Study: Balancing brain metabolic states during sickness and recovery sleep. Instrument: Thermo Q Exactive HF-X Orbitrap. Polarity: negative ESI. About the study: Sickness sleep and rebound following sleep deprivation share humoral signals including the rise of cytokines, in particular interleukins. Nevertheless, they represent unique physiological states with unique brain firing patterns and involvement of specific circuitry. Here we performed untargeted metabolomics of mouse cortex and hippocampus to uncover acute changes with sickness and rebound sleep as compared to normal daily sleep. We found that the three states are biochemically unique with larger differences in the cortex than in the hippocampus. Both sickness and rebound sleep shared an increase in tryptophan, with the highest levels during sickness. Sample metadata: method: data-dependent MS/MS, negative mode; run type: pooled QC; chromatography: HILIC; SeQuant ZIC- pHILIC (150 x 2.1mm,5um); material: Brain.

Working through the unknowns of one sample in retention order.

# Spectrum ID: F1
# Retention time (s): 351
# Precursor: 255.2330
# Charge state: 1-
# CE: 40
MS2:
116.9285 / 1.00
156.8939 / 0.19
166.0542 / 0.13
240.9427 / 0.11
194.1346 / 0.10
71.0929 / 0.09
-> Likely formula C16H32O2 ([M-H]-, ion C16H31O2-). Some main peaks are unassigned, so the spectrum may be mixed.

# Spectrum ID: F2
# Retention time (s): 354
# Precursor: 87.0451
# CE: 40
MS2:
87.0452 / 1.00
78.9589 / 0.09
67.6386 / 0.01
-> Composition C4H7O2-; not identified further. This ion alone may not settle the call.

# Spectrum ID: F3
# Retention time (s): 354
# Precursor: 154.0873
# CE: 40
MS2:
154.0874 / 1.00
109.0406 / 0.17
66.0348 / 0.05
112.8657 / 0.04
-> Likely formula C8H13NO2 ([M-H]-, ion C8H12NO2-).

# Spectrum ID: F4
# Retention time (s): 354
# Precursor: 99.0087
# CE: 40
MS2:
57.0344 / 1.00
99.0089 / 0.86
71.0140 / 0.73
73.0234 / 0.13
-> Likely formula C4H4O3 ([M-H]-, ion C4H3O3-). The spectrum may be mixed.

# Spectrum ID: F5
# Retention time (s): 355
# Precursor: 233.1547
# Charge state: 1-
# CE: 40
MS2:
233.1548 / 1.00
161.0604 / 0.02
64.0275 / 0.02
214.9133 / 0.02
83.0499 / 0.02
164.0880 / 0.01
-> Composition C15H21O2-; not identified further.

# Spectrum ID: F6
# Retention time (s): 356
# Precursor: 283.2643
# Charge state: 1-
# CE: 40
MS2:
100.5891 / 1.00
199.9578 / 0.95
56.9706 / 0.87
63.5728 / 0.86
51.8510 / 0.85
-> Composition C18H35O2-; not identified further. A better scan would help confirm this. Some main peaks are unassigned, so the spectrum may be mixed.

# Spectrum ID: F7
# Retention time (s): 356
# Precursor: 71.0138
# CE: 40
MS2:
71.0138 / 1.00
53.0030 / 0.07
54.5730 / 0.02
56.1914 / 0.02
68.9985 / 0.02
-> Likely formula C3H4O2 ([M-H]-, ion C3H3O2-). (p = 0.99).
Peaks:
- 53.0030 C3HO- loss of H2O
- 71.0138 C3H3O2- (precursor)
Ranked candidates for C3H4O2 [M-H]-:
- Acrylic acid, C=CC(=O)O: 13%
- Malondialdehyde, O=CCC=O: 11%
- 2-Hydroxyprop-2-enal, C=C(O)C=O: 9%
- cycloprop-2-ene-1,2-diol, OC1=CC1O: 7%
- 3-methylideneoxiran-2-ol, C=C1OC1O: 5%
- not listed: 55%

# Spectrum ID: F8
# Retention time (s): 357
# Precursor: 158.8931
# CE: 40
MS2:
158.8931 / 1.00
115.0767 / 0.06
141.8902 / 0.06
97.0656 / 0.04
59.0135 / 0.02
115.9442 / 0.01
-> No formula scored well. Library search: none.

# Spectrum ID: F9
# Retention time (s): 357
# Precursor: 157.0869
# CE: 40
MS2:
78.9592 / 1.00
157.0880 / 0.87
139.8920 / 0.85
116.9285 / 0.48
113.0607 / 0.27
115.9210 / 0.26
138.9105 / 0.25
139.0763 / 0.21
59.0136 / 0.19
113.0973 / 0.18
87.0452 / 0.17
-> Likely formula C8H14O3 ([M-H]-, ion C8H13O3-). The spectrum may be mixed.

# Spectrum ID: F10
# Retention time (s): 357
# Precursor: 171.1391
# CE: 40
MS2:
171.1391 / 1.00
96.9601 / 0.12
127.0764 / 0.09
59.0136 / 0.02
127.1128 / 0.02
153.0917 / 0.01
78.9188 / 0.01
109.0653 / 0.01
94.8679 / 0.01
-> Likely formula C10H20O2 ([M-H]-, ion C10H19O2-). (p = 0.99).
Peaks:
- 59.0136 C2H3O2-
- 109.0653 C7H9O- loss of C3H10O
- 127.0764 C7H11O2- loss of C3H8
- 127.1128 C8H15O- loss of C2H4O
- 171.1391 C10H19O2- (precursor)

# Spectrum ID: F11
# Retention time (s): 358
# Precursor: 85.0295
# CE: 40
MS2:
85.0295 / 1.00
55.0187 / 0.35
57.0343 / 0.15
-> Likely formula C4H6O2 ([M-H]-, ion C4H5O2-). A better scan would help confirm this. (p = 0.91).
Peaks:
- 55.0187 C3H3O- loss of CH2O
- 57.0343 C3H5O- loss of CO
- 85.0295 C4H5O2- (precursor)
Ranked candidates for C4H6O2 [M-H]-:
- Cyclopropane carboxylic acid, O=C(O)C1CC1: 30%
- 3-methyl-2H-oxet-4-ol, CC1=C(O)OC1: 5%
- ethylglyoxal, CCC(=O)C=O: 3%
- not listed: 62%

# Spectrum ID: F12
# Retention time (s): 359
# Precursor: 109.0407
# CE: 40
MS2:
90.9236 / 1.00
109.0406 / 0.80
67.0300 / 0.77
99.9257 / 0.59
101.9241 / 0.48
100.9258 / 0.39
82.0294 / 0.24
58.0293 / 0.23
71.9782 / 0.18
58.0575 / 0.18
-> Composition C5H5N2O-; not identified further. This ion alone may not settle the call.

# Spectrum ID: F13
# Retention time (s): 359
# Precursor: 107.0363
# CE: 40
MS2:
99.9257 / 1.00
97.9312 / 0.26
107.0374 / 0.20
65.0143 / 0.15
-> Tentative composition C4H3N4-. The spectrum may be mixed.

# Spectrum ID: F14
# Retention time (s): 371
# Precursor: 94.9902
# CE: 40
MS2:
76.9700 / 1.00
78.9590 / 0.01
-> Tentative composition CH4O3P-. Some main peaks are unassigned, so the spectrum may be mixed. The spectrum may be mixed.

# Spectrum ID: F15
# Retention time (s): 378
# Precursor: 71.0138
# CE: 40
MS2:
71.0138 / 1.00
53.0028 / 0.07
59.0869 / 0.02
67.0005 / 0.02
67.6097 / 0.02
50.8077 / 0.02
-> Likely formula C3H4O2 ([M-H]-, ion C3H3O2-). (p = 0.92).
Peaks:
- 53.0028 C3HO- loss of H2O
- 71.0138 C3H3O2- (precursor)
Ranked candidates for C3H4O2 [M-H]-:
- Acrylic acid, C=CC(=O)O: 18%
- Malondialdehyde, O=CCC=O: 9%
- 2-oxabicyclo[1.1.0]butan-1-ol, OC12CC1O2: 6%
- not listed: 67%
